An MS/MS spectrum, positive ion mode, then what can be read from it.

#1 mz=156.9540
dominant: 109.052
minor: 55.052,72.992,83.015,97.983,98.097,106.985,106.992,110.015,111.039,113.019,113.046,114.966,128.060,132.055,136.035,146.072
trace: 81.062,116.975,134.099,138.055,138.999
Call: By mass alone: 72.992 C2HO3+. No formula scored well. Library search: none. RT 2.0 min.

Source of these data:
Source: Lecanicillium psalliotae
Mass spectrometer: Xevo TQ MS
Strain: H35
Medium: coffee
Title: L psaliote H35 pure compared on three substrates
Keywords: Hyperparasite fungi
Accession: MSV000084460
